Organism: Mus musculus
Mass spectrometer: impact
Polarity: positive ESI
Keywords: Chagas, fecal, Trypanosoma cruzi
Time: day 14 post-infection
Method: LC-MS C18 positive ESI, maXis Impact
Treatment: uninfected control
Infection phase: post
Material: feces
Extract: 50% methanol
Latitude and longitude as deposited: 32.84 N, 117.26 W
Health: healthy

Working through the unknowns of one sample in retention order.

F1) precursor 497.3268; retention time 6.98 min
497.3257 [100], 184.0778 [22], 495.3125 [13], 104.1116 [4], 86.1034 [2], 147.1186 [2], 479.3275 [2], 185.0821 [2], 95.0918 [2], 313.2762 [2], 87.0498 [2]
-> Best ion formula, uncertain: C29H46NaO5+. This scan alone may not settle the call.

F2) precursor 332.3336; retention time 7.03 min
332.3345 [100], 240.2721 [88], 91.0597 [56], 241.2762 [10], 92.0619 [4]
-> Ion formula C23H42N+; adduct and structure open. This scan alone may not settle the call. Some main peaks are unassigned, so the spectrum may be mixed.

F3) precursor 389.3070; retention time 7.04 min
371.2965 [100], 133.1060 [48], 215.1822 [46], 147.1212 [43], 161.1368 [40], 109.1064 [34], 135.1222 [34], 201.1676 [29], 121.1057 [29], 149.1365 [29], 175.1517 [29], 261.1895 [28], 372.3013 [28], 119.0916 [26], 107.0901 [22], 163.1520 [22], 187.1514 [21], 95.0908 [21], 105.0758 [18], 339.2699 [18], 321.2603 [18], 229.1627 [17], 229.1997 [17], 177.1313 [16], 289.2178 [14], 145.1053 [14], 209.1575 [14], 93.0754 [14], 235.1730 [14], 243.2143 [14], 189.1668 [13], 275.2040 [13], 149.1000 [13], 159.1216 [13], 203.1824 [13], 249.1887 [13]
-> Ion formula C25H41O3+; adduct and structure open. This scan alone may not settle the call. Some main peaks are unassigned, so the spectrum may be mixed.

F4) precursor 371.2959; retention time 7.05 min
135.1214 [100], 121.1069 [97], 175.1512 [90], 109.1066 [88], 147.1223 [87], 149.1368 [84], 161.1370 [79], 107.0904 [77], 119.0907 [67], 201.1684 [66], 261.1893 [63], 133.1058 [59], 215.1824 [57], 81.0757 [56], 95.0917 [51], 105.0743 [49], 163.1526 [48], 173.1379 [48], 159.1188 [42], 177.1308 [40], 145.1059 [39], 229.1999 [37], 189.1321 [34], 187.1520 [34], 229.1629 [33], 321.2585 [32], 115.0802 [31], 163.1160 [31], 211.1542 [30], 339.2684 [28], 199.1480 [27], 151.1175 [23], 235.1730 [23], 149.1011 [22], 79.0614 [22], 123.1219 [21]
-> Losses from the precursor: CH4O to 339.2684. By mass alone: 159.1188 C12H15+.

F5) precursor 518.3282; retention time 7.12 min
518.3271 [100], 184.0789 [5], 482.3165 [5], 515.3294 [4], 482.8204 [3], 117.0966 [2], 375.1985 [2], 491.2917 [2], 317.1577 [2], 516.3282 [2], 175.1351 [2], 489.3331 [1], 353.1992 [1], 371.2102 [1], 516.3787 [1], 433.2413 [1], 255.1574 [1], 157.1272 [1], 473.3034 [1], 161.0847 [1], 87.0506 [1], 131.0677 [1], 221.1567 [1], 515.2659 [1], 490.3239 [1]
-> Best ion formula, uncertain: C26H49NO7P+. This scan alone may not settle the call.

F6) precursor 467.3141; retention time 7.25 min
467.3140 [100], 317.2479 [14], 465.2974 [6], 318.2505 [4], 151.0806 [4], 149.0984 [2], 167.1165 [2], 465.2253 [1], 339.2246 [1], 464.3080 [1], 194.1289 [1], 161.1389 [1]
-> Best ion formula, uncertain: C28H44NaO4+. This scan alone may not settle the call.

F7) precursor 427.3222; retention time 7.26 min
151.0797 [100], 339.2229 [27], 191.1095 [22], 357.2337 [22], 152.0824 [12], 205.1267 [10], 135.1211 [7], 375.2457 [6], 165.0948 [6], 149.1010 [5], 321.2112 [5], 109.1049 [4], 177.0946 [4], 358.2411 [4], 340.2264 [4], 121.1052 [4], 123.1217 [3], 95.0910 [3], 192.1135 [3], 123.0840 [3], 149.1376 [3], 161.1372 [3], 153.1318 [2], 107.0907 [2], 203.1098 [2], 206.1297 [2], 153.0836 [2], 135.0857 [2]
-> C28H43O3+; most likely C28H42O3 as [M+H]+. No structure assigned. Some main peaks are unassigned, so the spectrum may be mixed.

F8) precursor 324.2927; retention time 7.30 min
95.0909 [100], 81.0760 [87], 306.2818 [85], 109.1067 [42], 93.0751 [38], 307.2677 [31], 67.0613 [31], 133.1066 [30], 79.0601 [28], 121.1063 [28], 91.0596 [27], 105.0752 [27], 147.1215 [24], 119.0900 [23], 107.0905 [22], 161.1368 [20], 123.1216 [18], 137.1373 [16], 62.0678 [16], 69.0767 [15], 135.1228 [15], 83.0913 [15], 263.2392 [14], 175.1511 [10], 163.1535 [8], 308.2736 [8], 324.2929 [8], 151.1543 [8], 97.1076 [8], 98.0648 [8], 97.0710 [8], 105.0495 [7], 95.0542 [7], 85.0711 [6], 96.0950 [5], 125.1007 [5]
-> Best ion formula, uncertain: C20H38NO2+. This scan alone may not settle the call. Some main peaks are unassigned, so the spectrum may be mixed.

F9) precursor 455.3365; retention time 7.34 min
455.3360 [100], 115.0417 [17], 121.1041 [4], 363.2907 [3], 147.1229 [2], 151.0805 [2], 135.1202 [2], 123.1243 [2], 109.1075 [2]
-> Best ion formula, uncertain: C24H48NaO6+. This scan alone may not settle the call.

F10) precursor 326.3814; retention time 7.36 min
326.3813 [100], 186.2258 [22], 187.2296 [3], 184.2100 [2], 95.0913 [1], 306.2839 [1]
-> Best ion formula, uncertain: C22H48N+. This scan alone may not settle the call.

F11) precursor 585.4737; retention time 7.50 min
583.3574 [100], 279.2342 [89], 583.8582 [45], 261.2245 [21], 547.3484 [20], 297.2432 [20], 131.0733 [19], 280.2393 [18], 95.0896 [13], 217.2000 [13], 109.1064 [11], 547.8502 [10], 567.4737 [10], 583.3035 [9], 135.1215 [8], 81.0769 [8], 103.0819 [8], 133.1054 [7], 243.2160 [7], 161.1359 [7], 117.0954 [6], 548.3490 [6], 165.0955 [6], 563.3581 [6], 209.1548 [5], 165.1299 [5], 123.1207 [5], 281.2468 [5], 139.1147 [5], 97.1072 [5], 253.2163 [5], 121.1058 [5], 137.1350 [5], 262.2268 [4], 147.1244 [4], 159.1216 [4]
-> Best ion formula, uncertain: C34H65O7+. This scan alone may not settle the call. Some main peaks are unassigned, so the spectrum may be mixed.

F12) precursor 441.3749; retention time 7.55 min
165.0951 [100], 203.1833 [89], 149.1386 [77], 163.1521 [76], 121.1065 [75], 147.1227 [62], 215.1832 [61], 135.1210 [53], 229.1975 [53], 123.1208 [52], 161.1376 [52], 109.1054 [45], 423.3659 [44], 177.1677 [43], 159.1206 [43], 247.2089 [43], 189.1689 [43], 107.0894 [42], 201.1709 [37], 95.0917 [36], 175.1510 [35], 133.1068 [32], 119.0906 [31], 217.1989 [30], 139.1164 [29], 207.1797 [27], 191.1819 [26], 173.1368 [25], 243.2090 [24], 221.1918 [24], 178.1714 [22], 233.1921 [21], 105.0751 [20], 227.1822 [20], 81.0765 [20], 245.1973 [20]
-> Ion formula C30H49O2+; adduct and structure open. This scan alone may not settle the call. Some main peaks are unassigned, so the spectrum may be mixed.

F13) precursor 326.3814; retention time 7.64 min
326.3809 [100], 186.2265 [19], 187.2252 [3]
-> Best ion formula, uncertain: C22H48N+. This scan alone may not settle the call.

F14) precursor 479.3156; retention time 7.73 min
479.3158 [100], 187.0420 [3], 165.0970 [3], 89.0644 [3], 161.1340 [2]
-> Best ion formula, uncertain: C29H44NaO4+. This scan alone may not settle the call.

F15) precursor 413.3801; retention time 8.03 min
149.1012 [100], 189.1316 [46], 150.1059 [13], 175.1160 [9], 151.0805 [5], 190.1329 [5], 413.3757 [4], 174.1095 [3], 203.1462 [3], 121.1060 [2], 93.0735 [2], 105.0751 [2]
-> Best ion formula, uncertain: C29H49O+. This scan alone may not settle the call. Some main peaks are unassigned, so the spectrum may be mixed.

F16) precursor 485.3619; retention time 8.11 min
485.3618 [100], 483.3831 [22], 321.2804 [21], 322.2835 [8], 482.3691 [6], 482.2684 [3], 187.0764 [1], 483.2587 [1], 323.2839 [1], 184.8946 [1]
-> Best ion formula, uncertain: C29H50NaO4+. This ion alone may not settle the call.
